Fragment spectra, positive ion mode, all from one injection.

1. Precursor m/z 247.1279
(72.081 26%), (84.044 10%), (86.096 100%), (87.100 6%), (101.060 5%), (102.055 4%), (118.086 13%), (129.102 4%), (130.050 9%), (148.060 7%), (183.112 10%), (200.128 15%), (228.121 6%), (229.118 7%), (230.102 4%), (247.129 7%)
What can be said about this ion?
[M+H]+ of C10H18N2O5; a weak lead is aspartylleucine, CC(C)CC(NC(=O)C(N)CC(=O)O)C(=O)O or something close to it. Likely class: Carboxylic acids and derivatives. Estimated probability 0.57. RT 0.4 min.
Peak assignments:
- m/z 247.129 C10H19N2O5+ precursor
- m/z 230.102 C10H16NO5+ (NH3 lost)
- m/z 229.118 C10H17N2O4+ (H2O lost)
- m/z 183.112 C9H15N2O2+ (CH2O2 + H2O lost)
- m/z 148.060 C5H10NO4+ (C5H9NO lost)
- m/z 130.050 C5H8NO3+
- m/z 129.102 C6H13N2O+
- m/z 118.086 C5H12NO2+
- m/z 102.055 C4H8NO2+
- m/z 101.060 C5H9O2+
- m/z 86.096 C5H12N+
- m/z 84.044 C4H6NO+
- m/z 72.081 C4H10N+

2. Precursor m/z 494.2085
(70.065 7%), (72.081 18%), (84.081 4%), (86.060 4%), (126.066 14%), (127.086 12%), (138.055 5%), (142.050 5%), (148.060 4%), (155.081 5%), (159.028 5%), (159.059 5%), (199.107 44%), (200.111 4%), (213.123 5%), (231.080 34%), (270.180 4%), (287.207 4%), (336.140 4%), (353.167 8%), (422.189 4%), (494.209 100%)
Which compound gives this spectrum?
Small ions: 142.050 C6H8NO3+, 126.066 C5H8N3O+, 86.060 C4H8NO+, 84.081 C5H10N+, 72.081 C4H10N+, 70.065 C4H8N+. No confident formula. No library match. RT 0.4 min.

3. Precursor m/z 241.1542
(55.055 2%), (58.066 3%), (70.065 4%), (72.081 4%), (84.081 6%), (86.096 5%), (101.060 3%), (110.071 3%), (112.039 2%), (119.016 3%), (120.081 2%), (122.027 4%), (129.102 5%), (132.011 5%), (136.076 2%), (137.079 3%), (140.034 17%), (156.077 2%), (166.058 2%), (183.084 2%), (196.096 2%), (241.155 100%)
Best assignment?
Best ion formula, uncertain: C12H21N2O3+. This scan alone may not settle the call. Estimated probability 0.77. RT 0.4 min.
Peak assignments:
- m/z 241.155 C12H21N2O3+ precursor
- m/z 196.096 C10H14NO3+ (C2H7N lost)
- m/z 140.034 C6H6NO3+
- m/z 136.076 C8H10NO+
- m/z 129.102 C6H13N2O+
- m/z 120.081 C8H10N+
- m/z 112.039 C5H6NO2+
- m/z 101.060 C5H9O2+
- m/z 86.096 C5H12N+
- m/z 84.081 C5H10N+
- m/z 72.081 C4H10N+
- m/z 70.065 C4H8N+
- m/z 58.066 C3H8N+
- m/z 55.055 C4H7+

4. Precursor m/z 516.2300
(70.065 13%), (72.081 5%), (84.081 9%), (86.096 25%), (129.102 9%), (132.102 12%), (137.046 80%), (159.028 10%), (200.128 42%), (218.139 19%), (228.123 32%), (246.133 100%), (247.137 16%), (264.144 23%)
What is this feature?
Small ions: 137.046 C5H5N4O+, 132.102 C6H14NO2+, 86.096 C5H12N+, 84.081 C5H10N+, 72.081 C4H10N+, 70.065 C4H8N+. Possible markers: 86.096 (leucine or isoleucine immonium). Ranked ion formulas (unconfirmed): C21H34N5O10+ 0.10. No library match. RT 0.4 min.

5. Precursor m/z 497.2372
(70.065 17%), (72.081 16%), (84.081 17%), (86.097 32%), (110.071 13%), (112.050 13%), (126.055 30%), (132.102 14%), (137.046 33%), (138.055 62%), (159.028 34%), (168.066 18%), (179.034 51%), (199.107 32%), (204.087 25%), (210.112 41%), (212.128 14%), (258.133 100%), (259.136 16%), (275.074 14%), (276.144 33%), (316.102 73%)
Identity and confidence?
Small ions: 168.066 C8H10NO3+, 138.055 C7H8NO2+, 112.050 C4H6N3O+, 86.097 C5H12N+, 84.081 C5H10N+, 72.081 C4H10N+, 70.065 C4H8N+. Possible markers: 86.097 (leucine or isoleucine immonium), 84.081 (lysine or pipecolate immonium), 70.065 (proline immonium). No confident formula. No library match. RT 0.4 min.

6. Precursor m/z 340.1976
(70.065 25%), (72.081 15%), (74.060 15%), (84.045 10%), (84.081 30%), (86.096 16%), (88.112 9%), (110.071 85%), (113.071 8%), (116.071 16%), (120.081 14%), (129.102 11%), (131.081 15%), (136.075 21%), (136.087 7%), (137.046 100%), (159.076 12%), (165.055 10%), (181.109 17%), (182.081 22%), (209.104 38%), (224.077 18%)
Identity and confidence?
Ion C15H26N5O4+, likely [M+H]+ of C15H25N5O4; structure open. Likely class: Polypeptides. This scan alone may not settle the call. Estimated probability 0.88. RT 0.5 min.
Peak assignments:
- m/z 224.077 C8H10N5O3+
- m/z 209.104 C9H13N4O2+
- m/z 182.081 C9H12NO3+
- m/z 181.109 C8H13N4O+
- m/z 165.055 C9H9O3+
- m/z 159.076 C6H11N2O3+
- m/z 137.046 C5H5N4O+
- m/z 136.087 C7H10N3+
- m/z 136.075 C8H10NO+
- m/z 131.081 C5H11N2O2+
- m/z 129.102 C6H13N2O+
- m/z 120.081 C8H10N+
- m/z 116.071 C5H10NO2+
- m/z 113.071 C5H9N2O+
- m/z 110.071 C5H8N3+
- m/z 88.112 C5H14N+
- m/z 86.096 C5H12N+
- m/z 84.081 C5H10N+
- m/z 84.045 C4H6NO+
- m/z 74.060 C3H8NO+
- m/z 72.081 C4H10N+
- m/z 70.065 C4H8N+

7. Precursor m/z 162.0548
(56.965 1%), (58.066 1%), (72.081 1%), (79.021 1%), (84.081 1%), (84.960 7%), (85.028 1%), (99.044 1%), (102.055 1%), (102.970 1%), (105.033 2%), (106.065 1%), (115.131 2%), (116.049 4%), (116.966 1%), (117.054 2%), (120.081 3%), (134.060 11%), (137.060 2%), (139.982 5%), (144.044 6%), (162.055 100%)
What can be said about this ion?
Ion C9H8NO2+, likely [M+H]+ of C9H7NO2; structure open. RT 0.5 min.

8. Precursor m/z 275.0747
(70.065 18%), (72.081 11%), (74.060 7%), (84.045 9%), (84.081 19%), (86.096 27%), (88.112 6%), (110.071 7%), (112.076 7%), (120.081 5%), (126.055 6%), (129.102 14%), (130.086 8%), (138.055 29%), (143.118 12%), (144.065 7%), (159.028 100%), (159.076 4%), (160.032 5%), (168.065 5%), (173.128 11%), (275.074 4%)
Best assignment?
Tentatively Deoxyinosine, O=c1[nH]cnc2c1ncn2C1CC(O)C(CO)O1 (C10H12N4O4, [M+Na]+). Likely class: Purine nucleosides. Estimated probability 0.69. RT 0.5 min.
Structure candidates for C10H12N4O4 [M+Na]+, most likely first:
- 0.69 Deoxyinosine, O=c1[nH]cnc2c1ncn2C1CC(O)C(CO)O1
- 0.31 other
Peak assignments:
- m/z 275.074 C10H12N4NaO4+ precursor
- m/z 168.065 C8H10NO3+
- m/z 159.076 C6H11N2O3+
- m/z 159.028 C5H4N4NaO+
- m/z 144.065 C6H10NO3+
- m/z 138.055 C7H8NO2+
- m/z 126.055 C6H8NO2+
- m/z 120.081 C8H10N+
- m/z 112.076 C6H10NO+
- m/z 110.071 C5H8N3+
- m/z 84.081 C5H10N+
- m/z 84.045 C4H6NO+
- m/z 74.060 C3H8NO+
- m/z 72.081 C4H10N+
- m/z 70.065 C4H8N+

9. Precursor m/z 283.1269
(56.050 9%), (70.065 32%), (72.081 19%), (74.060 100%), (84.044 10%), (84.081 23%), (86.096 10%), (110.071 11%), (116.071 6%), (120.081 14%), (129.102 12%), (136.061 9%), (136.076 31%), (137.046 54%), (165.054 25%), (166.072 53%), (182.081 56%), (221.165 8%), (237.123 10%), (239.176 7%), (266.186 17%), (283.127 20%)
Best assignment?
[M+H]+ of C13H18N2O5; probably Thr-Tyr, CC(O)C(N)C(=O)NC(Cc1ccc(O)cc1)C(=O)O or a near isomer. Likely class: Carboxylic acids and derivatives. Estimated probability 0.73. RT 0.5 min.
Structure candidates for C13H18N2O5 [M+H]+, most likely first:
- 0.73 Thr-Tyr, CC(O)C(N)C(=O)NC(Cc1ccc(O)cc1)C(=O)O
- 0.27 other
Peak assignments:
- m/z 283.127 C13H19N2O5+ precursor
- m/z 237.123 C12H17N2O3+ (CH2O2 lost)
- m/z 182.081 C9H12NO3+
- m/z 165.054 C9H9O3+
- m/z 136.076 C8H10NO+
- m/z 129.102 C6H13N2O+
- m/z 120.081 C8H10N+
- m/z 116.071 C5H10NO2+
- m/z 86.096 C5H12N+
- m/z 84.081 C5H10N+
- m/z 84.044 C4H6NO+
- m/z 74.060 C3H8NO+
- m/z 72.081 C4H10N+
- m/z 70.065 C4H8N+
- m/z 56.050 C3H6N+

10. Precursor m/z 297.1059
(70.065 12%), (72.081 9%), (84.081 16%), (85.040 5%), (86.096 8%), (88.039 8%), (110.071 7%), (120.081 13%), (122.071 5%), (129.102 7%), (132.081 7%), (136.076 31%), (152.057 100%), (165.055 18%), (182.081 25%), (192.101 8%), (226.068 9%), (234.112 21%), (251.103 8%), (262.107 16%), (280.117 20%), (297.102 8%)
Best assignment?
Best ion formula, uncertain: C11H18N2NaO6+. This scan alone may not settle the call. RT 0.5 min.

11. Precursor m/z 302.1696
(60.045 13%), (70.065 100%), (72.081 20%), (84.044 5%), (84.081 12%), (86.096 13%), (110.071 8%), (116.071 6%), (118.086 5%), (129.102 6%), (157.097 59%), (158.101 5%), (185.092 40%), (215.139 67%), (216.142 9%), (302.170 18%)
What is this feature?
[M+H]+ of C13H23N3O5; probably Ser-Pro-Val, CC(C)C(NC(=O)C1CCCN1C(=O)C(N)CO)C(=O)O or a near isomer. Likely class: Carboxylic acids and derivatives. Estimated probability 0.71. RT 0.5 min.
Structure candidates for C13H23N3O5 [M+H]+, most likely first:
- 0.71 Ser-Pro-Val, CC(C)C(NC(=O)C1CCCN1C(=O)C(N)CO)C(=O)O
- 0.29 other
Peak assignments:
- m/z 302.170 C13H24N3O5+ precursor
- m/z 215.139 C10H19N2O3+ (C3H5NO2 lost)
- m/z 185.092 C8H13N2O3+
- m/z 157.097 C7H13N2O2+
- m/z 129.102 C6H13N2O+
- m/z 118.086 C5H12NO2+
- m/z 116.071 C5H10NO2+
- m/z 110.071 C5H8N3+
- m/z 86.096 C5H12N+
- m/z 84.081 C5H10N+
- m/z 84.044 C4H6NO+
- m/z 72.081 C4H10N+
- m/z 70.065 C4H8N+
- m/z 60.045 C2H6NO+

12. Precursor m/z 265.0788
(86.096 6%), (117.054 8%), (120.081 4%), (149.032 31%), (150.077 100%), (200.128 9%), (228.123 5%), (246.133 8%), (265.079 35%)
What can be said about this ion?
Composition C10H14N2NaO5+; not identified further. RT 0.5 min.

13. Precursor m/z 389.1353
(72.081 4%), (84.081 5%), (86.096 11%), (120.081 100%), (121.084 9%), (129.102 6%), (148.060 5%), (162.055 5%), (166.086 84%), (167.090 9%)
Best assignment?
Small ions: 120.081 C8H10N+, 86.096 C5H12N+. Possible markers: 120.081 (phenylalanine immonium). No confident formula. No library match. RT 0.5 min.

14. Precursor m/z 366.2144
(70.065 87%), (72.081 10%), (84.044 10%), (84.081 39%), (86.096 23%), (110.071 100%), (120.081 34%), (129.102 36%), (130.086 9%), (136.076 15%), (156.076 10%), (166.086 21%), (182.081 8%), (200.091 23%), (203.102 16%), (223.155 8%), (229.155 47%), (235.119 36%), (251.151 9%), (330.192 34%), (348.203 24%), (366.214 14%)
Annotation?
[M+H]+ of C17H27N5O4; a weak lead is CC(C)CC(N)C(=O)NC(Cc1cnc[nH]1)C(=O)N1CCCC1C(=O)O or something close to it. This scan alone may not settle the call. Estimated probability 0.51. RT 0.5 min.
Structure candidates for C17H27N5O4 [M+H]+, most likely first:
- 0.04 CC(C)CC(N)C(=O)NC(Cc1cnc[nH]1)C(=O)N1CCCC1C(=O)O
- 0.03 CC(C)CC(NC(=O)C(N)Cc1cnc[nH]1)C(=O)N1CCCC1C(=O)O
- 0.03 CCC(C)C(NC(=O)C(N)Cc1cnc[nH]1)C(=O)N1CCCC1C(=O)O
- 0.90 other
Peak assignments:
- m/z 366.214 C17H28N5O4+ precursor
- m/z 348.203 C17H26N5O3+ (H2O lost)
- m/z 330.192 C17H24N5O2+ (2 H2O lost)
- m/z 251.151 C12H19N4O2+
- m/z 235.119 C11H15N4O2+
- m/z 229.155 C11H21N2O3+
- m/z 223.155 C11H19N4O+
- m/z 203.102 C8H15N2O4+
- m/z 200.091 C9H14NO4+
- m/z 182.081 C9H12NO3+
- m/z 166.086 C9H12NO2+
- m/z 156.076 C6H10N3O2+
- m/z 136.076 C8H10NO+
- m/z 130.086 C6H12NO2+
- m/z 129.102 C6H13N2O+
- m/z 120.081 C8H10N+
- m/z 110.071 C5H8N3+
- m/z 86.096 C5H12N+
- m/z 84.081 C5H10N+
- m/z 84.044 C4H6NO+
- m/z 72.081 C4H10N+
- m/z 70.065 C4H8N+

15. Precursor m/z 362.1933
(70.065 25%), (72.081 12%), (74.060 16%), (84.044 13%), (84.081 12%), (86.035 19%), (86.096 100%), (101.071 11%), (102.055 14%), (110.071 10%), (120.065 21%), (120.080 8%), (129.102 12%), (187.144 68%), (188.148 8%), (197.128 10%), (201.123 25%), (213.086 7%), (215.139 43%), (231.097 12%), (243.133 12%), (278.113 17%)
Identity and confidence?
[M+H]+ of C15H27N3O7; a weak lead is Leu-Thr-Glu, CC(C)CC(N)C(=O)NC(C(=O)NC(CCC(=O)O)C(=O)O)C(C)O or something close to it. Likely class: Polypeptides. Estimated probability 0.51. RT 0.5 min.
Structure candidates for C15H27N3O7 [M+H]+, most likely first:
- 0.09 Leu-Glu-Thr, CC(C)CC(N)C(=O)NC(CCC(=O)O)C(=O)NC(C(=O)O)C(C)O
- 0.05 Ile-Glu-Thr, CCC(C)C(N)C(=O)NC(CCC(=O)O)C(=O)NC(C(=O)O)C(C)O
- 0.04 Leu-Thr-Glu, CC(C)CC(N)C(=O)NC(C(=O)NC(CCC(=O)O)C(=O)O)C(C)O
- 0.82 other
Peak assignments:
- m/z 278.113 C13H16N3O4+ (C2H12O3 lost)
- m/z 243.133 C11H19N2O4+
- m/z 231.097 C9H15N2O5+
- m/z 215.139 C10H19N2O3+
- m/z 213.086 C9H13N2O4+
- m/z 201.123 C9H17N2O3+
- m/z 197.128 C10H17N2O2+
- m/z 187.144 C9H19N2O2+
- m/z 129.102 C6H13N2O+
- m/z 120.080 C8H10N+
- m/z 120.065 C4H10NO3+
- m/z 110.071 C5H8N3+
- m/z 102.055 C4H8NO2+
- m/z 101.071 C4H9N2O+
- m/z 86.096 C5H12N+
- m/z 84.081 C5H10N+
- m/z 84.044 C4H6NO+
- m/z 74.060 C3H8NO+
- m/z 72.081 C4H10N+
- m/z 70.065 C4H8N+

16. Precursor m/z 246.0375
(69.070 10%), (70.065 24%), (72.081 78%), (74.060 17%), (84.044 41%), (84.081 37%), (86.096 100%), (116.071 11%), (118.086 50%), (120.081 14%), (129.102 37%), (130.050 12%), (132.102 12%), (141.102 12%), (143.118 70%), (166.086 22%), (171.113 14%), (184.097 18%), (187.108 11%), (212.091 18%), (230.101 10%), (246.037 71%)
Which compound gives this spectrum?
Composition C10H9NNaO5+; not identified further. Another ion of the same compound would help confirm this. Some main peaks are unassigned, so the spectrum may be mixed. RT 0.5 min.

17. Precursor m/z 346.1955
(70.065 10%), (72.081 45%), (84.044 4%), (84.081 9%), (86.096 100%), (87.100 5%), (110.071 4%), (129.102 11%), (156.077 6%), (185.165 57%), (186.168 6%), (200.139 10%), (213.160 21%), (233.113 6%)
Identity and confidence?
Ion C15H28N3O6+, likely [M+H]+ of C15H27N3O6; structure open. Estimated probability 0.97. RT 0.6 min.
Structure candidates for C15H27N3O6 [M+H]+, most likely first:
- 0.11 Val-Leu-Asp, CC(C)CC(NC(=O)C(N)C(C)C)C(=O)NC(CC(=O)O)C(=O)O
- 0.05 Val-Ile-Asp, CCC(C)C(NC(=O)C(N)C(C)C)C(=O)NC(CC(=O)O)C(=O)O
- 0.03 Leu-Val-Asp, CC(C)CC(N)C(=O)NC(C(=O)NC(CC(=O)O)C(=O)O)C(C)C
- 0.81 other
Peak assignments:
- m/z 233.113 C9H17N2O5+
- m/z 213.160 C11H21N2O2+
- m/z 200.139 C9H18N3O2+
- m/z 185.165 C10H21N2O+
- m/z 156.077 C6H10N3O2+
- m/z 129.102 C6H13N2O+
- m/z 110.071 C5H8N3+
- m/z 86.096 C5H12N+
- m/z 84.081 C5H10N+
- m/z 84.044 C4H6NO+
- m/z 72.081 C4H10N+
- m/z 70.065 C4H8N+

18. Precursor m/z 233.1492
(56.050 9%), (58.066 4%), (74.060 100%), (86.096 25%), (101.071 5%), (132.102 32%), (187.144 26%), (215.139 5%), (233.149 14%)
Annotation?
Ion C10H21N2O4+, likely [M+H]+ of C10H20N2O4; structure open. Likely class: Carboxylic acids and derivatives. Estimated probability 0.99. RT 0.6 min.
Structure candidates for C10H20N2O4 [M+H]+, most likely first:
- 0.30 Threonylleucine, CC(C)CC(NC(=O)C(N)C(C)O)C(=O)O
- 0.10 Thr-Ile, CCC(C)C(NC(=O)C(N)C(C)O)C(=O)O
- 0.60 other
Peak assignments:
- m/z 233.149 C10H21N2O4+ precursor
- m/z 215.139 C10H19N2O3+ (H2O lost)
- m/z 187.144 C9H19N2O2+ (CH2O2 lost)
- m/z 132.102 C6H14NO2+
- m/z 101.071 C4H9N2O+
- m/z 86.096 C5H12N+
- m/z 74.060 C3H8NO+
- m/z 58.066 C3H8N+
- m/z 56.050 C3H6N+

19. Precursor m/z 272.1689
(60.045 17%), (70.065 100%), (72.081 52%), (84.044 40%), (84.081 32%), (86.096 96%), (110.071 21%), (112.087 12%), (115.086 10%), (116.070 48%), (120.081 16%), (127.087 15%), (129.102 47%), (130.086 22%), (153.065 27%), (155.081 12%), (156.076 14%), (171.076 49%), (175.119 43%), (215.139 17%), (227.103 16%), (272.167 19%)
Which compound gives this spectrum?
Small ions: 116.070 C5H10NO2+, 115.086 C5H11N2O+, 86.096 C5H12N+, 84.081 C5H10N+, 84.044 C4H6NO+, 72.081 C4H10N+, 70.065 C4H8N+, 60.045 C2H6NO+. Possible markers: 86.096 (leucine or isoleucine immonium), 84.081 (lysine or pipecolate immonium), 84.044 (glutamate or glutamine fragment). No confident formula. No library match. RT 0.6 min.

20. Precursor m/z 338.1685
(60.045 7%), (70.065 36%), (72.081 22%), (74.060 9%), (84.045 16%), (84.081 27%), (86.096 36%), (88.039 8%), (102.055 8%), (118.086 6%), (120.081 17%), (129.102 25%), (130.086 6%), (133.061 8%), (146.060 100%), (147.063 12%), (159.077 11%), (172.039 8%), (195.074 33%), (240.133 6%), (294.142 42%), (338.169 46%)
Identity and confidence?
Best ion formula, uncertain: C16H24N3O5+. This scan alone may not settle the call. Estimated probability 0.64. RT 0.6 min.
Peak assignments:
- m/z 338.169 C16H24N3O5+ precursor
- m/z 240.133 C11H18N3O3+ (C5H6O2 lost)
- m/z 172.039 C10H6NO2+
- m/z 159.077 C6H11N2O3+
- m/z 146.060 C9H8NO+
- m/z 133.061 C4H9N2O3+
- m/z 130.086 C6H12NO2+
- m/z 129.102 C6H13N2O+
- m/z 120.081 C8H10N+
- m/z 118.086 C5H12NO2+
- m/z 102.055 C4H8NO2+
- m/z 88.039 C3H6NO2+
- m/z 86.096 C5H12N+
- m/z 84.081 C5H10N+
- m/z 84.045 C4H6NO+
- m/z 74.060 C3H8NO+
- m/z 72.081 C4H10N+
- m/z 70.065 C4H8N+
- m/z 60.045 C2H6NO+

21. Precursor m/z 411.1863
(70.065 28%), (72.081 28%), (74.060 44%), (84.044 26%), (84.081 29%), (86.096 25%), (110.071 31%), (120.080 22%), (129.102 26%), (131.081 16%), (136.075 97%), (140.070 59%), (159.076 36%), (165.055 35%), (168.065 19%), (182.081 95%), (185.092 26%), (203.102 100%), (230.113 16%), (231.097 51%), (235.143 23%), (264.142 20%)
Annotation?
Small ions: 159.076 C6H11N2O3+, 131.081 C5H11N2O2+, 129.102 C6H13N2O+, 120.080 C8H10N+, 86.096 C5H12N+, 84.081 C5H10N+, 84.044 C4H6NO+, 74.060 C3H8NO+, 72.081 C4H10N+, 70.065 C4H8N+. Possible markers: 120.080 (phenylalanine immonium), 86.096 (leucine or isoleucine immonium), 84.081 (lysine or pipecolate immonium). Ranked ion formulas (unconfirmed): C18H27N4O7+ 0.42. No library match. RT 0.6 min.

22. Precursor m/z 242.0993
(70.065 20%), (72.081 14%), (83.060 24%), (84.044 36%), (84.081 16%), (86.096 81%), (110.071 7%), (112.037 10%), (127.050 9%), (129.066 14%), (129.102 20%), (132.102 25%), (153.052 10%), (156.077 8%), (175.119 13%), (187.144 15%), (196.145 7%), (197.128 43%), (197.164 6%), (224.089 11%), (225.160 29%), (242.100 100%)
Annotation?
Likely pantothenic acid, CC(C)(CO)C(O)C(=O)NCCC(=O)O (C9H17NO5, [M+Na]+). Estimated probability 0.72. RT 0.6 min.
Structure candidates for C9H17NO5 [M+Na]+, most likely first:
- 0.72 pantothenic acid, CC(C)(CO)C(O)C(=O)NCCC(=O)O
- 0.28 other
Peak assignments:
- m/z 242.100 C9H17NNaO5+ precursor
- m/z 224.089 C9H15NNaO4+ (H2O lost)
- m/z 153.052 C6H10NaO3+ (C3H7NO2 lost)
- m/z 132.102 C6H14NO2+
- m/z 112.037 C3H7NNaO2+
- m/z 86.096 C5H12N+
- m/z 84.081 C5H10N+
- m/z 84.044 C4H6NO+
- m/z 72.081 C4H10N+
- m/z 70.065 C4H8N+

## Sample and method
Organism or sample type: Mus musculus
Mass spectrometer: Q Exactive
Method: C18 UHPLC, Q Exactive, positive mode
Material: feces
Strain: C57BL/6N
Title: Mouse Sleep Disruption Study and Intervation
Keywords: Sleep Disruption
